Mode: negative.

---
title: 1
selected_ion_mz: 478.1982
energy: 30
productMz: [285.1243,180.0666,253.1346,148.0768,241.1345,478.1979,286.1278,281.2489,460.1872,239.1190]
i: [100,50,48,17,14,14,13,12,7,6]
ann: ["C16H17N2O3- loss of C10H11NO3","C9H10NO3-","C16H17N2O-","C9H10NO-","C15H17N2O-","C26H28N3O6- (precursor)",null,null,"C26H26N3O5- loss of H2O","C15H15N2O-"]
Interpretation: [M-H]- of C26H29N3O6; a weak lead is C=CC1=C(C)C(=Cc2[nH]c(Cc3[nH]c(C=O)c(C)c3CCC(=O)O)c(CCC(=O)O)c2C)NC1=O or something close to it. Likely class: Tetrapyrroles and derivatives. Confidence 0.51.
Possible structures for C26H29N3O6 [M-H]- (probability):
  7% C=CC1=C(C)C(=Cc2[nH]c(Cc3[nH]c(C=O)c(C)c3CCC(=O)O)c(CCC(=O)O)c2C)NC1=O
  4% C=CC1=C(C)C(=O)NC1=Cc1[nH]c(Cc2[nH]c(C=O)c(C)c2CCC(=O)O)c(CCC(=O)O)c1C
  89% not listed

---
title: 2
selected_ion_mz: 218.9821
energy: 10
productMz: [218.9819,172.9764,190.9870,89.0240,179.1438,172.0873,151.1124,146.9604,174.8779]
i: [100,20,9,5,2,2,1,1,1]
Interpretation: Reads as inorganic or metal-containing ion. Confidence 0.80.

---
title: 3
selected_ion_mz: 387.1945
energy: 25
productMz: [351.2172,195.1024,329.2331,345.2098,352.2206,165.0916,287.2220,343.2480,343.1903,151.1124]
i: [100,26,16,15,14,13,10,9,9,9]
ann: ["C20H31O5- loss of HCl","C11H15O3- loss of C9H17ClO2",null,null,null,"C10H13O2-","C16H31O4- loss of C4HClO",null,null,"C10H15O-"]
Interpretation: Ion C20H32ClO5-, likely [M+Cl]- of C20H32O5; structure open. Confidence 0.83.

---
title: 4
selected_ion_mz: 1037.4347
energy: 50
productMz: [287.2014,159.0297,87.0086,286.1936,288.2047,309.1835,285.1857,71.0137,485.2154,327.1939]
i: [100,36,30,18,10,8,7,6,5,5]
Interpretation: Low-mass fragments fit 159.0297 C6H7O5-, 87.0086 C3H3O3-, 71.0137 C3H3O2-.

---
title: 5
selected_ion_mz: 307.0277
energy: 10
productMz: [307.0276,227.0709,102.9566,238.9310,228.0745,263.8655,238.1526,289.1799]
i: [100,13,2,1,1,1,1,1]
ann: ["C14H11O6S- (precursor)","C14H11O3- loss of SO3",null,null,null,null,null,null]
Interpretation: Ion C14H11O6S-, likely [M-H]- of C14H12O6S; structure open. Likely class: Benzene and substituted derivatives. A better scan would help confirm this. Confidence 0.93.

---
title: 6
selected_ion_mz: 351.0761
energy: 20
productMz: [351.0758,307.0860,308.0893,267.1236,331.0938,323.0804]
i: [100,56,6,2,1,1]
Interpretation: Mass differences fit CO2 to 307.0860. Candidate ion formulas, none certain: C13H21O7P2- (score 0.41, explains 55%).

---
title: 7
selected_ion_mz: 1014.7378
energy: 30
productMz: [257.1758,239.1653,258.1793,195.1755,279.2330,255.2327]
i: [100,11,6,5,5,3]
ann: ["C14H25O4-","C14H23O3-",null,"C13H23O-","C18H31O2-",null]
Interpretation: A weak lead: PS 48:2, C54H102NO10P, [M+CH3COO]-. Confidence 0.55.

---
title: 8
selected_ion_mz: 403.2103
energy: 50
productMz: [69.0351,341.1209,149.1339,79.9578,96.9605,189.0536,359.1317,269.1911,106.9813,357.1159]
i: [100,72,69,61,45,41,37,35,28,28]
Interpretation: Low-mass fragments fit 149.1339 C11H17-, 69.0351 C4H5O-.

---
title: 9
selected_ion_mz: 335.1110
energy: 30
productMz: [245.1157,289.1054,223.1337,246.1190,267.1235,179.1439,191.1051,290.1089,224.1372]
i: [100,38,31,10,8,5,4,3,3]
ann: ["C13H18NaO3- loss of C2H2O4","C14H18NaO5- loss of CH2O2","C13H19O3- loss of C2HNaO4",null,"C14H19O5- loss of CHNaO2","C12H19O- loss of C3HNaO6",null,null,null]
Interpretation: Ion formula probably C15H20NaO7-. Another ion of the same compound would help confirm this. Confidence 0.83.

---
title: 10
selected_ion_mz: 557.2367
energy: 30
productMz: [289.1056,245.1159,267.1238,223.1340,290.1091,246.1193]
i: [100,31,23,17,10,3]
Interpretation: Not annotated.

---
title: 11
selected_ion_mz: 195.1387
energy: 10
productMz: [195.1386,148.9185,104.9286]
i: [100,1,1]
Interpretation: Ion formula C12H19O2-; adduct and structure open. A better scan would help confirm this.

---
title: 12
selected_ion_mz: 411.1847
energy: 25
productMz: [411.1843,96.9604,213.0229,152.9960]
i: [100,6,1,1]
ann: ["C21H31O6S- (precursor)","HO4S-","C9H9O4S- loss of C12H22O2",null]
Interpretation: Ion formula probably C21H31O6S-. Confidence 0.55.
Possible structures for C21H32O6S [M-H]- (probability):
  10% 17-Hydroxypregnenolone sulfate, CC(=O)C1(O)CCC2C3CC=C4CC(OS(=O)(=O)O)CCC4(C)C3CCC21C
  6% CC(=O)C1CCC2C3CC(O)C4CC(OS(=O)(=O)O)CCC4(C)C3=CCC12C
  3% CC12CCC(OS(=O)(=O)O)CC1=CCC1C2CCC2(C)C(C(=O)CO)CCC12
  3% CC(=O)C1(OS(=O)(=O)O)CCC2C3CC=C4CC(O)CCC4(C)C3CCC21C
  78% not listed

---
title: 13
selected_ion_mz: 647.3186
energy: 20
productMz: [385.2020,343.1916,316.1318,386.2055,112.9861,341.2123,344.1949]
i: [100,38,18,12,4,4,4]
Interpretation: Candidate ion formulas, none certain: C33H47N2O11- (score 0.30, explains 94%).

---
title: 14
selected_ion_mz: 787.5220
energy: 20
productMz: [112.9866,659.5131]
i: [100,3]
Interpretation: Ion formula probably C39H77N2NaO10P-. Another ion of the same compound would help confirm this.

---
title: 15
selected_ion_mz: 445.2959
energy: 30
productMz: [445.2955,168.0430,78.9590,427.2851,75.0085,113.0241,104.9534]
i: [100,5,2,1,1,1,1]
ann: ["C27H41O5- (precursor)","C8H8O4-•",null,"C27H39O4- loss of H2O","C2H3O3-","C5H5O3-",null]
Interpretation: Ion formula probably C27H41O5-. Confidence 0.73.
Possible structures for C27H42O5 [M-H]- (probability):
  10% CC(C(O)CCC(C)(C)O)C1CCC2(O)C3=CC(=O)C4CC(O)=CCC4(C)C3CCC12C
  7% CC(C)CC(=O)CC(C)C1CCC2(O)C3=CC(=O)C4CCC(O)CC4(C)C3(O)CCC12C
  6% CC(C(O)CCC(C)(C)O)C1CCC2(O)C3=CC(=O)C4CC=C(O)CC4(C)C3CCC12C
  77% not listed

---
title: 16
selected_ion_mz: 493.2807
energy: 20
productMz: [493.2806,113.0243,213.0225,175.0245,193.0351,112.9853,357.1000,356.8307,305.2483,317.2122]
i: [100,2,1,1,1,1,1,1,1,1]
ann: ["C27H41O8- (precursor)","C5H5O3-",null,"C6H7O6-","C6H9O7-",null,null,null,"C20H33O2- loss of C7H8O6","C20H29O3- loss of C7H12O5"]
Interpretation: Ion formula probably C27H41O8-. Confidence 0.65.

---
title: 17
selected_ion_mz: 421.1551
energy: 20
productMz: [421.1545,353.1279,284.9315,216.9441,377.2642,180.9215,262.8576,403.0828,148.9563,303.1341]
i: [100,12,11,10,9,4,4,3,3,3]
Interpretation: Unassigned.

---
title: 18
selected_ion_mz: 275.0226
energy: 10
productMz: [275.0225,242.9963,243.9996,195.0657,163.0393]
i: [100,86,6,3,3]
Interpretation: Mass differences fit CH4O to 242.9963. Candidate ion formulas, none certain: C10H11O7S- (score 0.83, explains 65%). If right, neutral C10H12O7S, [M-H]-.

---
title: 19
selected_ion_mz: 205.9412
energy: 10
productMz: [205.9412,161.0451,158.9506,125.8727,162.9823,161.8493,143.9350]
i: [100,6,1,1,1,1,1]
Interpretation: Reads as inorganic or metal-containing ion. Confidence 0.65.

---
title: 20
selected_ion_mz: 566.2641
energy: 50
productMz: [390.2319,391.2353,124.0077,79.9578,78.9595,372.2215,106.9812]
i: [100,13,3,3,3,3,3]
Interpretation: Mass differences fit C6H8O6 to 390.2319. Candidate ion formulas, none certain: C25H44NO11S- (score 0.19, explains 93%).

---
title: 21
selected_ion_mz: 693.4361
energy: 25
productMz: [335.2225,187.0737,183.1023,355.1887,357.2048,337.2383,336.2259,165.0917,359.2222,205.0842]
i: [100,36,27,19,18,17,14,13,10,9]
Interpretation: No confident match or formula.

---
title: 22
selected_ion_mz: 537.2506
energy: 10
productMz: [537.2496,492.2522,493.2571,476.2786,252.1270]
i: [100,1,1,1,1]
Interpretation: Ion formula C32H33N4O4-; adduct and structure open. A better scan would help confirm this.

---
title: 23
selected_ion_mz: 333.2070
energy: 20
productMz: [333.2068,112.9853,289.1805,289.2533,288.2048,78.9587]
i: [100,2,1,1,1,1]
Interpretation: Ion formula C20H29O4-; adduct and structure open.

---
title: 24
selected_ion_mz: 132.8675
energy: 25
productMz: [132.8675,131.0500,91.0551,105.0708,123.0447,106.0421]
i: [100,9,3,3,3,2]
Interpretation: Unknown.

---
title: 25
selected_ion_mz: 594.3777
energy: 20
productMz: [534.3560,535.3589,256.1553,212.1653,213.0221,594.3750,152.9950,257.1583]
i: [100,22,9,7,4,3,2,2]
ann: ["C27H53NO7P- loss of C2H4O2",null,"C13H22NO4-","C12H22NO2-",null,"C29H57NO9P- (precursor)",null,null]
Interpretation: Ion formula probably C29H57NO9P-. Confidence 0.79.

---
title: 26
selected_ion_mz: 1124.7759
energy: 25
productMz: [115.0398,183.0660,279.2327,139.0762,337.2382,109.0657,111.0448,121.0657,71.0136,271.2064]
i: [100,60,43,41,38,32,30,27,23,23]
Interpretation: Low-mass fragments fit 121.0657 C8H9O-, 115.0398 C5H7O3-, 111.0448 C6H7O2-, 109.0657 C7H9O-, 71.0136 C3H3O2-.

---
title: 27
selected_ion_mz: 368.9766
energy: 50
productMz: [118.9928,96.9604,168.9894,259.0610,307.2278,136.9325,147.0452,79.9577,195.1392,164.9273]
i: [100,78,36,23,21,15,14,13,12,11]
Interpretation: No annotation.

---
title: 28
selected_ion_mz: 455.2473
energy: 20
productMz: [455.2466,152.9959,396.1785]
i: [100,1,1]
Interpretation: Ion formula probably C24H39O6S-. A better scan would help confirm this.

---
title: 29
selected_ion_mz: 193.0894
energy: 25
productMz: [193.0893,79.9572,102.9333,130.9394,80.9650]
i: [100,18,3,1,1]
ann: ["C8H17O3S- (precursor)",null,null,null,"HO3S- loss of C8H16"]
Interpretation: Ion formula probably C8H17O3S-. Likely class: Organic sulfonic acids and derivatives. Confidence 0.54.
Possible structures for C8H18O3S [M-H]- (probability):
  29% octane-1-sulfonic acid, CCCCCCCCS(=O)(=O)O
  71% not listed

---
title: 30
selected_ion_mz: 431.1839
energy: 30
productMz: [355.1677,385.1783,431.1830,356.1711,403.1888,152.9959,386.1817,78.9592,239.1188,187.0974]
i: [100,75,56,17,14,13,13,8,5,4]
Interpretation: Mass differences fit CO to 403.1888, CH2O2 to 385.1783.

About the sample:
Source given for the study: Homo sapiens
Dataset: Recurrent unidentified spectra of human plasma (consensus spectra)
